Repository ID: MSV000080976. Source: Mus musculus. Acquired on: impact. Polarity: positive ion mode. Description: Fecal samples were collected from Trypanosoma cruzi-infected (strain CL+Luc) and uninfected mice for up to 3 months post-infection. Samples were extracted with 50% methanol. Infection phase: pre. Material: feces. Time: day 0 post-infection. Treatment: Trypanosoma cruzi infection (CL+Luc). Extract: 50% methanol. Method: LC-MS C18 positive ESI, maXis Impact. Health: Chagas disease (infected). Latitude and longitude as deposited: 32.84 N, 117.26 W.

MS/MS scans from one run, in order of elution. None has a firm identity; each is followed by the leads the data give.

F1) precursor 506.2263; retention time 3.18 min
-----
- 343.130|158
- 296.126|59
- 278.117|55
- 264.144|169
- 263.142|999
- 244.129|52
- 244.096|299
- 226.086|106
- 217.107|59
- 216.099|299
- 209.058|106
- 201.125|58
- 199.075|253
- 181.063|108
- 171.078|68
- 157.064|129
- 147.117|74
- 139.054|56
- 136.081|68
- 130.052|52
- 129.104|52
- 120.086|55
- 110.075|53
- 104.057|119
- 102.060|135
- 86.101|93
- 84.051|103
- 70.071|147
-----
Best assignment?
Unassigned.

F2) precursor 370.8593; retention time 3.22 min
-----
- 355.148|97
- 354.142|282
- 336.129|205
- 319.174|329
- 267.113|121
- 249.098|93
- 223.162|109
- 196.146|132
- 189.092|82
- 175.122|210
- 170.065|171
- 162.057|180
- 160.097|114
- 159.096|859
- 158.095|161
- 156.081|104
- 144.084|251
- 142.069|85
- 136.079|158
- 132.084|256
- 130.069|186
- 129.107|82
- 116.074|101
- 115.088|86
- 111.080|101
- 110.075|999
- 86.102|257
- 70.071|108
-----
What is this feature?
Unknown.

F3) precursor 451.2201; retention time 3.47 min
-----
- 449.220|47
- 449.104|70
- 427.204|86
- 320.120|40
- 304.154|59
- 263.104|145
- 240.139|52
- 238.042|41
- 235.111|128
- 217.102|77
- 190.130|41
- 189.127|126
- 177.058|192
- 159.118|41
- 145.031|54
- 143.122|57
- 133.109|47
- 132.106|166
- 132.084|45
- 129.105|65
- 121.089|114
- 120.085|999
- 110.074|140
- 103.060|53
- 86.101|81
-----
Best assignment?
Ion C21H31N4O7+, likely [M+H]+ of C21H30N4O7; structure open. Some main peaks are unassigned, so the spectrum may be mixed.

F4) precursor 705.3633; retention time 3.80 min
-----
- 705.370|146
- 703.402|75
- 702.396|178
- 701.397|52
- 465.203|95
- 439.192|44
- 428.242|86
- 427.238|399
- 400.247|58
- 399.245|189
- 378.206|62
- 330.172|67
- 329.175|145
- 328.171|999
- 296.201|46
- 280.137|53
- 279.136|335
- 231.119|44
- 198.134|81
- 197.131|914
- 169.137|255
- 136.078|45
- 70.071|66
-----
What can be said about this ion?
Ion C34H53N6O8S+, likely [M+H]+ of C34H52N6O8S; structure open.
Candidates for C34H52N6O8S [M+H]+, with the chance of each: CSCCC(NC(=O)C(NC(=O)C1CCCN1)C(C)C)C(=O)NC(C(=O)N1CCCC1C(=O)NC(Cc1ccc(O)cc1)C(=O)O)C(C)C (in silico) (11%); something else (89%)

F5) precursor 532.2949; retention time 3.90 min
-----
- 479.266|123
- 478.262|350
- 461.255|258
- 460.252|555
- 450.299|133 <C26H42O6+•>
- 353.251|247 <C24H33O2+ (C2H13NO6S lost)>
- 336.240|341
- 335.239|999 <C24H31O+ (C2H15NO7S lost)>
- 317.230|278 <C24H29+>
- 285.134|102
- 257.141|136 <C13H21O5+>
- 253.160|152 <C18H21O+>
- 245.152|135
- 243.173|81
- 227.144|263 <C16H19O+>
- 225.166|185 <C17H21+>
- 211.150|96 <C16H19+>
- 208.065|212 <C7H14NO4S+>
- 199.151|99 <C15H19+>
- 183.118|97 <C14H15+>
- 175.115|103 <C9H19OS+>
- 173.131|93
- 156.081|156
- 126.026|506
- 121.104|81
- 120.085|102 <C5H14NS+>
- 110.075|233
- 86.101|101
-----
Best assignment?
Ion formula probably C26H46NO8S+.

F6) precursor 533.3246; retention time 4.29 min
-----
- 520.266|232
- 519.231|116
- 518.223|366
- 502.260|275
- 500.216|101
- 484.248|119
- 481.280|188
- 480.278|550
- 479.266|85
- 478.261|264
- 463.272|201
- 462.268|527
- 461.253|93
- 460.253|323 <C23H40O7S+•>
- 413.268|119
- 356.269|100
- 355.264|271
- 338.255|112
- 337.254|392
- 335.239|276
- 319.242|130
- 208.066|181 <C7H14NO4S+>
- 199.150|92 <C15H19+>
- 161.136|166
- 159.120|145
- 148.008|978 <C4H6NO3S+>
- 147.119|76 <C11H15+>
- 126.025|999 <C5H6N2S+•>
-----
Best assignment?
[M+NH4]+ of C26H45NO7S; probably taurohyocholic acid, CC(CCC(=O)NCCS(=O)(=O)O)C1CCC2C3C(O)C(O)C4CC(O)CCC4(C)C3CCC12C or a near isomer.
Candidates for C26H45NO7S [M+NH4]+, with the chance of each: taurohyocholic acid, CC(CCC(=O)NCCS(=O)(=O)O)C1CCC2C3C(O)C(O)C4CC(O)CCC4(C)C3CCC12C (18%); CC(CCC(=O)NCCS(=O)(=O)O)C1CCC2C3(O)CCC4CC(O)CCC4(C)C3CC(O)C12C (6%); something else (76%)

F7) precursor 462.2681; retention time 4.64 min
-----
- 462.265|281 <precursor>
- 403.233|144 <C24H35O3S+ (C2H5NO lost)>
- 390.220|233
- 389.216|999 <C23H33O3S+ (C3H7NO lost)>
- 338.259|95
- 337.254|279 <C24H33O+ (C2H7NO3S lost)>
- 331.208|169 <C24H27O+ (C2H13NO3S lost)>
- 320.085|91
- 319.242|100
- 295.245|76 <C22H31+ (C4H9NO4S lost)>
- 271.209|83 <C19H27O+ (C7H13NO3S lost)>
- 227.146|196 <C16H19O+>
- 213.167|126
- 213.089|85
- 209.135|132 <C16H17+>
- 208.065|181 <C7H14NO4S+>
- 197.135|80 <C15H17+>
- 185.137|121 <C11H21S+>
- 161.136|122 <C9H21S+>
- 159.120|111
- 157.104|107
- 148.008|87 <C4H6NO3S+>
- 147.121|110 <C8H19S+>
- 145.106|111 <C8H17S+>
- 133.102|78 <C10H13+>
- 130.054|139
- 126.028|177
- 119.089|78 <C6H15S+>
-----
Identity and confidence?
Ion formula probably C26H40NO4S+. May be an in-source fragment.

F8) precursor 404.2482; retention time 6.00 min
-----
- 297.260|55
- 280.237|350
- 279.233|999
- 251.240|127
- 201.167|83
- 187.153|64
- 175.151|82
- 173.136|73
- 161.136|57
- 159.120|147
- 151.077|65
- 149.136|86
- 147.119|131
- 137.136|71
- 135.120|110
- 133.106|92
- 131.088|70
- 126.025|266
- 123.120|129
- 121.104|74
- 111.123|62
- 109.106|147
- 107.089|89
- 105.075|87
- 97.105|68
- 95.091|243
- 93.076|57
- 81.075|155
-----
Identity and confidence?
Ion formula probably C20H38NO5S+. A better scan would help confirm this.

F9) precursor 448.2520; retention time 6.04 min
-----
- 445.372|168
- 197.138|192 <C12H21S+>
- 185.136|258
- 173.135|225
- 171.120|337
- 169.105|236
- 161.134|165 <C12H17+>
- 159.122|500 <C9H19S+>
- 157.103|579 <C12H13+>
- 155.089|180 <C9H15S+>
- 147.120|330
- 145.104|638
- 143.089|665 <C8H15S+>
- 141.073|305
- 133.106|397 <C7H17S+>
- 131.089|999 <C7H15S+>
- 129.074|650 <C7H13S+>
- 122.030|359
- 119.089|434 <C6H15S+>
- 117.073|635 <C6H13S+>
- 115.059|178 <C6H11S+>
- 107.088|205
- 105.074|584 <C5H13S+>
- 95.090|228
- 93.074|358
- 91.059|517 <C4H11S+>
- 81.075|238
- 79.060|276
-----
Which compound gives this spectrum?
Ion formula probably C25H38NO4S+.

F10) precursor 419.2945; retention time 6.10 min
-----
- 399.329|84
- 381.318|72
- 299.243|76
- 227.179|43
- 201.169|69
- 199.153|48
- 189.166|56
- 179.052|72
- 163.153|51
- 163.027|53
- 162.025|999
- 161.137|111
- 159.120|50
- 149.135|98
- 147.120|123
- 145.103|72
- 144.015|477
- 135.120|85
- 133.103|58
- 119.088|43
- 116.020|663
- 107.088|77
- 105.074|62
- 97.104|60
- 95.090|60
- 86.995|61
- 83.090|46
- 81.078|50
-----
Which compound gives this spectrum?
No annotation.
